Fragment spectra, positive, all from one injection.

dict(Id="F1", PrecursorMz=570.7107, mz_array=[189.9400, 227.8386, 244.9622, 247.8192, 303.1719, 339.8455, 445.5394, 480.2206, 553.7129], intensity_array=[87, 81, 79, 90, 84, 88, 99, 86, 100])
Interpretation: Reads as inorganic or metal-containing ion. tR 14.8 min. Energy setting: 35.

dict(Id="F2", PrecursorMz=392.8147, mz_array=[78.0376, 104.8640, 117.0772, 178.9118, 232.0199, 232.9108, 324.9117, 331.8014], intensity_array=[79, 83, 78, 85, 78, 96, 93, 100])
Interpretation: Reads as inorganic or metal-containing ion. tR 14.8 min. Energy setting: 35.

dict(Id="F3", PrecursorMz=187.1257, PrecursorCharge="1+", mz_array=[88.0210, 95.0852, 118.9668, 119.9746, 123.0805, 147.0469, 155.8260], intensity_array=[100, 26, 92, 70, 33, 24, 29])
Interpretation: The ion is C9H19N2S+. This scan alone may not settle the call. Some main peaks are unassigned, so the spectrum may be mixed. tR 14.8 min. Energy setting: 35.

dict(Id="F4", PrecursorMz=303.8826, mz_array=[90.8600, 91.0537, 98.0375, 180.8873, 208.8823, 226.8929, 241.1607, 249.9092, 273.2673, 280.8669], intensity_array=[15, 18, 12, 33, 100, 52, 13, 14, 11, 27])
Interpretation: Reads as inorganic or metal-containing ion. The spectrum may be mixed. tR 14.8 min. Energy setting: 35.

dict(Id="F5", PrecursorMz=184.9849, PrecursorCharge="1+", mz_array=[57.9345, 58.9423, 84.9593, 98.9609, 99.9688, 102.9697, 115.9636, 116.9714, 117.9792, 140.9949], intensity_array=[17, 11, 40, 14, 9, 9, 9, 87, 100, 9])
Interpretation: Reads as inorganic or metal-containing ion. The spectrum may be mixed. tR 14.9 min. Energy setting: 35.

dict(Id="F6", PrecursorMz=250.9991, mz_array=[58.9675, 59.0488, 75.8968, 82.9285, 98.9836, 147.0633, 161.8724], intensity_array=[9, 100, 10, 10, 58, 10, 9], ion=["", "C3H7O+", "", "", "", "", ""])
Interpretation: Tentatively Bis-(1-chloro-2-propyl) phosphate, CC(CCl)OP(=O)(O)OC(C)CCl (C6H13Cl2O4P, [M+H]+). The spectrum may be mixed. tR 14.9 min. Energy setting: 35.
Possible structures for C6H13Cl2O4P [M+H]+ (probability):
Bis-(1-chloro-2-propyl) phosphate, CC(CCl)OP(=O)(O)OC(C)CCl (0.57)
none of these (0.43)

dict(Id="F7", PrecursorMz=414.3204, mz_array=[86.0923, 121.0638, 127.8754, 133.0857, 147.9279, 190.7730, 271.1531, 330.9425], intensity_array=[34, 40, 38, 34, 31, 36, 100, 33], ion=["", "C8H9O+", "", "", "", "", "C14H23O5+", ""])
Interpretation: Best ion formula, uncertain: C23H44NO5+. tR 15.0 min. Energy setting: 35.

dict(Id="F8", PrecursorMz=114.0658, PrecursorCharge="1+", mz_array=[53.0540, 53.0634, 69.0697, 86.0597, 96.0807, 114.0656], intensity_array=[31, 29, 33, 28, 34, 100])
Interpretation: Best ion formula, uncertain: C4H8N3O+. This scan alone may not settle the call. The spectrum may be mixed. tR 15.0 min. Energy setting: 35.

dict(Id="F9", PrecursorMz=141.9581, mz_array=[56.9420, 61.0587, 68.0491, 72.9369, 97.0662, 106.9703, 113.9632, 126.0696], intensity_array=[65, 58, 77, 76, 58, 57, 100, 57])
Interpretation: Reads as inorganic or metal-containing ion. This scan alone may not settle the call. tR 15.0 min. Energy setting: 35.

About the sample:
Organism: Homo sapiens
Mass spectrometer: Obitrap ID-X Tribrid
Sample metadata: material: tibial bone; clinical group: deceased body donor; time: 2-10 days (fresh, pre-placement); decomposition stage: Fresh; method: HILIC, positive ESI, metabolomics
Project: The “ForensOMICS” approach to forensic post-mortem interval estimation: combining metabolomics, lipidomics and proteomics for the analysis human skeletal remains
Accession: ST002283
